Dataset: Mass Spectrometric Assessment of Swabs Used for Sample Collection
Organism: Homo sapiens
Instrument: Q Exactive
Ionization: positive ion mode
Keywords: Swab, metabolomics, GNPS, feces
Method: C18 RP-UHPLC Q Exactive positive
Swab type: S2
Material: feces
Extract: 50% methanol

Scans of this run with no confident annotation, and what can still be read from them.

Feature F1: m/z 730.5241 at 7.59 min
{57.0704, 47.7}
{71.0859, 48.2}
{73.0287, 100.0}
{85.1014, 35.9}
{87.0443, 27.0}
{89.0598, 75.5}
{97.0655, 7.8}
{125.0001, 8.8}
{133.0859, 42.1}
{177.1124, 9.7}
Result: Small ions: 133.0859 C6H13O3+, 97.0655 C6H9O+, 89.0598 C4H9O2+, 87.0443 C4H7O2+, 85.1014 C6H13+, 73.0287 C3H5O2+, 71.0859 C5H11+, 57.0704 C4H9+.

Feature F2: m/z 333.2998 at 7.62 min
{57.0703, 33.5} = C4H9+
{58.0658, 7.1}
{71.0859, 35.2} = C5H11+
{81.9111, 7.1}
{83.0285, 7.6}
{85.1013, 12.1} = C6H13+
{89.0598, 100.0}
{91.0544, 15.4} = C7H7+
{141.9472, 6.7}
{151.0967, 33.9} = C6H15O4+
Result: [M+H]+ of C19H40O4; a weak lead is 2-[2-(2-tridecoxyethoxy)ethoxy]ethanol, CCCCCCCCCCCCCOCCOCCOCCO or something close to it. Class: Organooxygen compounds.
Possible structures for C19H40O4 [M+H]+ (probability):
- 55% 2-[2-(2-tridecoxyethoxy)ethoxy]ethanol, CCCCCCCCCCCCCOCCOCCOCCO
- 6% 2-[2-[2-(11-methyldodecoxy)ethoxy]ethoxy]ethanol, CC(C)CCCCCCCCCCOCCOCCOCCO
- 39% other

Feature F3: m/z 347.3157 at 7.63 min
{57.0704, 84.4} = C4H9+
{71.0860, 78.1} = C5H11+
{85.1014, 42.7} = C6H13+
{89.0599, 100.0}
{105.0340, 8.3}
{133.0862, 7.4}
{142.0078, 5.4}
{151.0964, 31.4} = C6H15O4+
{171.1699, 6.2}
{306.7055, 5.5}
Result: [M+H]+ of C20H42O4; a weak lead is 2-[2-(2-tetradecoxyethoxy)ethoxy]ethanol, CCCCCCCCCCCCCCOCCOCCOCCO or something close to it. Class: Organooxygen compounds.
Possible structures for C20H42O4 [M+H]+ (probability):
- 70% 2-[2-(2-tetradecoxyethoxy)ethoxy]ethanol, CCCCCCCCCCCCCCOCCOCCOCCO
- 30% other

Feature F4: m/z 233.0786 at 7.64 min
{59.0496, 29.9} = C3H7O+
{67.0550, 4.4} = C5H7+
{81.0702, 6.0} = C6H9+
{95.0858, 4.4} = C7H11+
{121.1016, 5.5} = C9H13+
{123.1164, 4.6}
{148.0500, 4.2}
{151.1496, 4.0}
{213.0746, 4.5}
{233.0789, 100.0} = precursor
Result: Best ion formula, uncertain: C11H14NaO4+.

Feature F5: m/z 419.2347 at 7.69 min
{57.0704, 23.8} = C4H9+
{95.0856, 2.0}
{165.0914, 3.3}
{228.1592, 1.7}
{251.0469, 100.0} = C12H12O4P+
{252.0500, 2.3}
{307.1095, 57.5} = C16H20O4P+
{308.1124, 3.4}
{363.1725, 49.0} = C20H28O4P+ loss of C4H8
{364.1772, 2.9}
Result: [M+H]+ of C24H35O4P; a weak lead is CC(C)(C)c1ccc(OP(=O)(O)Oc2ccccc2C(C)(C)C)c(C(C)(C)C)c1 or something close to it. Class: Organic phosphoric acids and derivatives.
Possible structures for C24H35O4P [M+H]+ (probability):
- 22% CC(C)(C)c1ccc(OP(=O)(O)Oc2ccccc2C(C)(C)C)c(C(C)(C)C)c1
- 5% CC(C)(C)c1ccc(OP(=O)(O)Oc2ccc(C(C)(C)C)cc2C(C)(C)C)cc1 (in silico)
- 73% other

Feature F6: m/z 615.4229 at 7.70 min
{57.0703, 35.4} = C4H9+
{71.0859, 15.9} = C5H11+
{85.1015, 12.8} = C6H13+
{89.0598, 100.0}
{133.0860, 33.6}
{286.9692, 7.9}
{308.8660, 6.6}
{415.0854, 7.2}
{478.4382, 8.5}
{615.4224, 28.0} = precursor
Result: Likely formula C35H60O7 ([M+Na]+, ion C35H60NaO7+). A better scan would help confirm this.

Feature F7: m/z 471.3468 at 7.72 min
{69.0701, 8.2} = C5H9+
{93.0697, 5.6} = C7H9+
{95.0855, 5.2} = C7H11+
{109.1012, 4.9} = C8H13+
{326.8774, 4.8}
{383.3332, 9.1}
{425.3411, 22.6} = C29H45O2+ loss of CH2O2
{453.3369, 100.0} = C30H45O3+ loss of H2O
{454.3408, 11.0}
{457.1111, 4.7}
Result: Best ion formula, uncertain: C30H47O4+. A better scan would help confirm this.

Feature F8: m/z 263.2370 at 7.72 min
{67.0545, 43.3} = C5H7+
{81.0702, 82.2} = C6H9+
{93.0699, 29.2} = C7H9+
{95.0858, 71.7} = C7H11+
{109.1014, 49.8} = C8H13+
{119.0855, 16.4} = C9H11+
{121.1012, 33.4} = C9H13+
{133.1011, 43.0} = C10H13+
{245.2272, 61.5} = C18H29+ loss of H2O
{263.2368, 100.0} = precursor
Result: The ion is C18H31O+. Class: Fatty Acyls.

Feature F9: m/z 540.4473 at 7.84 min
{57.0704, 39.5} = C4H9+
{59.0497, 67.9} = C3H7O+
{71.0858, 44.5} = C5H11+
{85.1014, 35.7} = C6H13+
{89.0598, 100.0}
{103.0754, 55.1} = C5H11O2+
{117.0911, 7.1} = C6H13O2+
{133.0862, 44.8}
{147.1017, 9.8} = C7H15O3+
{177.1119, 8.9}
Result: [M+NH4]+ of C28H58O8; a weak lead is CCCCCCCCCCCCCCOCCOCCOCCOCCOCCOCCOCCO or something close to it. Class: Organooxygen compounds.
Possible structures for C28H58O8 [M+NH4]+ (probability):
- 29% CCCCCCCCCCCCCCOCCOCCOCCOCCOCCOCCOCCO
- 17% CCCCCCCCCCCCOCC(C)OCC(C)OCCOCCOCCOCCOCCO
- 10% CCCCCCCCCCCCCOCC(C)OCCOCCOCCOCCOCCOCCO
- 44% other

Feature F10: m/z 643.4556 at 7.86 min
{57.0704, 49.6} = C4H9+
{71.0860, 64.6} = C5H11+
{73.0289, 40.8} = C3H5O2+
{73.0652, 8.2} = C4H9O+
{85.1014, 63.2} = C6H13+
{89.0598, 100.0} = C4H9O2+
{124.9998, 65.5} = C2H6O4P+
{133.0858, 36.4} = C6H13O3+
{169.0264, 43.0} = C4H10O5P+
{503.2996, 7.4} = C22H48O10P+
Result: Best ion formula, uncertain: C32H68O10P+.
Possible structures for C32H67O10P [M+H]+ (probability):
- 44% bis[2-[2-(2-decoxyethoxy)ethoxy]ethyl] hydrogen phosphate, CCCCCCCCCCOCCOCCOCCOP(=O)(O)OCCOCCOCCOCCCCCCCCCC
- 56% other

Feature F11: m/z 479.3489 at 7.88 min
{57.0704, 7.8} = C4H9+
{59.0497, 2.8} = C3H7O+
{71.0857, 4.1} = C5H11+
{85.1014, 4.3} = C6H13+
{87.0442, 3.9} = C4H7O2+
{89.0598, 21.8}
{133.0860, 9.0}
{373.0927, 2.1}
{447.3447, 2.5}
{479.3509, 100.0} = precursor
Result: [M+Na]+ of C30H48O3; a weak lead is Testosterone undecanoate, CCCCCCCCCCC(=O)OC1CCC2C3CCC4=CC(=O)CCC4(C)C3CCC12C or something close to it.
Possible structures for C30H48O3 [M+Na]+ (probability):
- 57% Testosterone undecanoate, CCCCCCCCCCC(=O)OC1CCC2C3CCC4=CC(=O)CCC4(C)C3CCC12C
- 43% other

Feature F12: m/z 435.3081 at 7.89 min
{57.0704, 17.3} = C4H9+
{71.0857, 17.2} = C5H11+
{87.0442, 7.0} = C4H7O2+
{89.0597, 29.1}
{98.9843, 74.1}
{103.0756, 5.1} = C5H11O2+
{133.0859, 5.2}
{319.2246, 32.7} = C18H32NaO3+
{420.0387, 5.1}
{435.3082, 100.0} = precursor
Result: Best ion formula, uncertain: C24H44NaO5+. A better scan would help confirm this.
Possible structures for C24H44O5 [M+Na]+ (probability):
- 16% CCCCCC=CCC=CCCCCCCCC(=O)OCCOCCOCCO
- 84% other

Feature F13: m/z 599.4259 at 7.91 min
{57.0704, 77.1} = C4H9+
{59.0497, 23.5} = C3H7O+
{71.0859, 84.7} = C5H11+
{73.0289, 33.6} = C3H5O2+
{85.1014, 87.7} = C6H13+
{89.0598, 100.0} = C4H9O2+
{124.9999, 79.5} = C2H6O4P+
{133.0859, 59.5} = C6H13O3+
{169.0265, 40.0} = C4H10O5P+
{459.2745, 24.0}
Result: Likely formula C30H63O9P ([M+H]+, ion C30H64O9P+).

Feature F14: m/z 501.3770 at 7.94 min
{57.0703, 2.5} = C4H9+
{71.0858, 2.9} = C5H11+
{85.1013, 2.6} = C6H13+
{89.0597, 9.1}
{121.0652, 3.1} = C8H9O+
{316.8016, 2.3}
{420.9491, 2.5}
{445.8366, 2.3}
{494.3039, 2.3}
{501.3792, 100.0} = precursor
Result: [M+Na]+ of C26H54O7; a weak lead is 3,6,9,12,15,18-Hexaoxadotriacontan-1-ol, CCCCCCCCCCCCCCOCCOCCOCCOCCOCCOCCO or something close to it. Class: Organooxygen compounds. This ion alone may not settle the call.

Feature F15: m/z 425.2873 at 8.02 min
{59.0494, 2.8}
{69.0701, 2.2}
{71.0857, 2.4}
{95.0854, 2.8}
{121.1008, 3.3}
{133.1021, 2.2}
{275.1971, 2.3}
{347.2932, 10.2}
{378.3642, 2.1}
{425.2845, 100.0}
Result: Small ions: 121.1008 C9H13+, 95.0854 C7H11+, 71.0857 C5H11+, 69.0701 C5H9+, 59.0494 C3H7O+. Formula candidates: C22H42NaO6+ (score 0.13, explains 76%).

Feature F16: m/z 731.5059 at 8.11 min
{57.0704, 68.6} = C4H9+
{71.0859, 73.9} = C5H11+
{73.0650, 7.8} = C4H9O+
{83.0860, 9.8} = C6H11+
{85.1014, 70.6} = C6H13+
{87.0441, 7.7} = C4H7O2+
{89.0599, 100.0} = C4H9O2+
{125.0003, 11.5} = C2H6O4P+
{133.0861, 48.2} = C6H13O3+
{177.1125, 7.3} = C8H17O4+
Result: [M+H]+ of C36H75O12P; a weak lead is CCCCCCCCCCOCCOCCOCCOCCOP(=O)(O)OCCOCCOCCOCCOCCCCCCCCCC or something close to it.
Possible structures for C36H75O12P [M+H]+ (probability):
- 64% CCCCCCCCCCOCCOCCOCCOCCOP(=O)(O)OCCOCCOCCOCCOCCCCCCCCCC
- 36% other

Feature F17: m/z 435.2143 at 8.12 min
{59.0496, 5.5} = C3H7O+
{71.0860, 6.9} = C5H11+
{83.0862, 5.8} = C6H11+
{87.0444, 8.6} = C4H7O2+
{89.0598, 6.8} = C4H9O2+
{97.0660, 4.5}
{98.9843, 92.1} = H4O4P+
{146.0548, 5.2}
{394.8128, 5.6}
{435.2165, 100.0} = precursor
Result: Best ion formula, uncertain: C20H36O8P+.

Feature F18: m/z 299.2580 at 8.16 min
{57.0704, 85.6} = C4H9+
{67.0547, 32.3} = C5H7+
{69.0703, 54.6} = C5H9+
{71.0859, 100.0} = C5H11+
{81.0702, 77.6} = C6H9+
{83.0858, 54.8} = C6H11+
{95.0857, 50.1} = C7H11+
{97.1014, 54.0} = C7H13+
{123.1171, 41.9} = C9H15+
{141.1277, 75.8} = C9H17O+
Result: Likely formula C18H34O3 ([M+H]+, ion C18H35O3+). Class: Fatty Acyls.
Possible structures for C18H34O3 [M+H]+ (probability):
- 30% 9-Oxooctadecanoic acid, CCCCCCCCCC(=O)CCCCCCCC(=O)O
- 5% 10-Oxooctadecanoic acid, CCCCCCCCC(=O)CCCCCCCCC(=O)O
- 4% FA 18:1+1O, CCCCCCCCC1OC1CCCCCCCC(=O)O
- 61% other

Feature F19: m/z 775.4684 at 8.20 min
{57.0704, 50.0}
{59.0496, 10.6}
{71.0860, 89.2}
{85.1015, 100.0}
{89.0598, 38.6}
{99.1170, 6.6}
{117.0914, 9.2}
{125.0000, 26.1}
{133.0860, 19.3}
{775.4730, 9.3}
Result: Small ions: 133.0860 C6H13O3+, 117.0914 C6H13O2+, 99.1170 C7H15+, 89.0598 C4H9O2+, 85.1015 C6H13+, 71.0860 C5H11+, 59.0496 C3H7O+, 57.0704 C4H9+.

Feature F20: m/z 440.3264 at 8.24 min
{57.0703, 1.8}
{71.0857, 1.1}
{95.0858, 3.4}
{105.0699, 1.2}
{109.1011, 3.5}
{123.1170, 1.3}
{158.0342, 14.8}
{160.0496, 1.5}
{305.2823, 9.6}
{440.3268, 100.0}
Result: Small ions: 123.1170 C9H15+, 109.1011 C8H13+, 105.0699 C8H9+, 95.0858 C7H11+, 71.0857 C5H11+, 57.0703 C4H9+.

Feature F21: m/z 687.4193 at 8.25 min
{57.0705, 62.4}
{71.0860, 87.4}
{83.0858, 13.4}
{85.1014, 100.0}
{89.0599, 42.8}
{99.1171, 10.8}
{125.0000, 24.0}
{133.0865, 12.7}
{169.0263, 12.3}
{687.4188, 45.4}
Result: Small ions: 133.0865 C6H13O3+, 99.1171 C7H15+, 89.0599 C4H9O2+, 85.1014 C6H13+, 83.0858 C6H11+, 71.0860 C5H11+, 57.0705 C4H9+.

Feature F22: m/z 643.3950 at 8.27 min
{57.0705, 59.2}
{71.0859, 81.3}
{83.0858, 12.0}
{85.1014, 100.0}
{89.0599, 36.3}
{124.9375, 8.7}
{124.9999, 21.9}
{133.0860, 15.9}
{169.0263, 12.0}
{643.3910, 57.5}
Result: Small ions: 133.0860 C6H13O3+, 89.0599 C4H9O2+, 85.1014 C6H13+, 83.0858 C6H11+, 71.0859 C5H11+, 57.0705 C4H9+.

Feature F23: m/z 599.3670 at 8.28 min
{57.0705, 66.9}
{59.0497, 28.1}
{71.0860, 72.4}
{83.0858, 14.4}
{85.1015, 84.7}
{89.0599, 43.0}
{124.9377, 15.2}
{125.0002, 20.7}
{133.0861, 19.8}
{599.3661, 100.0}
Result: Small ions: 133.0861 C6H13O3+, 89.0599 C4H9O2+, 85.1015 C6H13+, 83.0858 C6H11+, 71.0860 C5H11+, 59.0497 C3H7O+, 57.0705 C4H9+.

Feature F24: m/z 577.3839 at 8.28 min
{57.0704, 6.1} = C4H9+
{71.0858, 5.4} = C5H11+
{85.1014, 8.3} = C6H13+
{89.0599, 7.9}
{146.9820, 6.3} = C2H5NaO4P+
{212.1640, 5.2}
{269.2097, 9.7} = C14H30NaO3+
{313.2346, 73.2} = C16H34NaO4+
{357.2624, 35.8} = C18H38NaO5+
{577.3865, 100.0} = precursor
Result: Best ion formula, uncertain: C28H59NaO8P+. This ion alone may not settle the call.

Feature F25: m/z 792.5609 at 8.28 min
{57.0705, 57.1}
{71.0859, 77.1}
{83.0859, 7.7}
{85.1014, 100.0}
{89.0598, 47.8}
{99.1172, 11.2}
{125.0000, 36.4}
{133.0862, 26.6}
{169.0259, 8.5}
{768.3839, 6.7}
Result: Small ions: 133.0862 C6H13O3+, 99.1172 C7H15+, 89.0598 C4H9O2+, 85.1014 C6H13+, 83.0859 C6H11+, 71.0859 C5H11+, 57.0705 C4H9+.

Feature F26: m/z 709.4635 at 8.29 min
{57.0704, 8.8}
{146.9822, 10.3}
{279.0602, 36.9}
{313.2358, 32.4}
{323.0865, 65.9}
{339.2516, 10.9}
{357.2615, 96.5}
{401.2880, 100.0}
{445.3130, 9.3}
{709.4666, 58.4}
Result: Small ions: 57.0704 C4H9+.

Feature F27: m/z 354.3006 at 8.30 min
{60.0449, 37.8} = C2H6NO+
{69.0703, 14.5} = C5H9+
{81.0702, 16.8} = C6H9+
{83.0858, 15.6} = C6H11+
{95.0857, 14.4} = C7H11+
{142.1596, 19.7} = C9H20N+
{280.2639, 25.3} = C18H34NO+ loss of C3H6O2
{312.2899, 100.0} = C19H38NO2+ loss of C2H2O
{313.2933, 16.9}
{354.3009, 88.3} = precursor
Result: Likely formula C21H39NO3 ([M+H]+, ion C21H40NO3+). Class: Fatty Acyls.
Possible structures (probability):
- 18% methyl 10-acetamido-9-hydroxyoctadecanoate, CCCCCCCCC(NC(C)=O)C(O)CCCCCCCC(=O)OC as [M+H-H2O]+
- 8% CCCCCCCCC1N=C(C)OC1CCCCCCCC(=O)OC as [M+H]+
- 7% methyl 8-[(2S,3R)-1-acetyl-3-octylaziridin-2-yl]octanoate, CCCCCCCCC1C(CCCCCCCC(=O)OC)N1C(C)=O as [M+H]+
- 6% CCCCCCCCC1OC(C)=NC1CCCCCCCC(=O)OC as [M+H]+
- 61% other

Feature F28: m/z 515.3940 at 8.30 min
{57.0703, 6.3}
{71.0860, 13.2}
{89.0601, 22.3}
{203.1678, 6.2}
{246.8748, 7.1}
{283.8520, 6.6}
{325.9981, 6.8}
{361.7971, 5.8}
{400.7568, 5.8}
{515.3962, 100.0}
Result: Small ions: 89.0601 C4H9O2+, 71.0860 C5H11+, 57.0703 C4H9+.

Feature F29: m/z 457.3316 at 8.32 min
{57.0703, 9.1} = C4H9+
{71.0858, 12.2} = C5H11+
{81.0703, 11.4} = C6H9+
{85.1017, 8.8} = C6H13+
{93.0701, 10.0} = C7H9+
{95.0856, 15.8} = C7H11+
{97.1015, 9.4} = C7H13+
{109.1019, 13.5} = C8H13+
{177.1638, 9.0} = C13H21+
{457.3336, 100.0} = precursor
Result: Best ion formula, uncertain: C29H45O4+.

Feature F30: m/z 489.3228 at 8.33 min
{69.0703, 5.1} = C5H9+
{81.0701, 5.3} = C6H9+
{95.0857, 3.9}
{105.0340, 17.8} = C7H5O+
{109.1014, 4.2} = C8H13+
{149.0600, 100.0} = C9H9O2+
{153.1279, 8.1} = C10H17O+
{183.1383, 4.0}
{279.2329, 3.6}
{323.2586, 34.0} = C20H35O3+
Result: Best ion formula, uncertain: C29H45O6+.
Possible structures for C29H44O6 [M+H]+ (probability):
- 16% CCCCCCCCC(=O)C=CCCCCCCC(=O)OCCOCCOC(=O)c1ccccc1 (in silico)
- 84% other
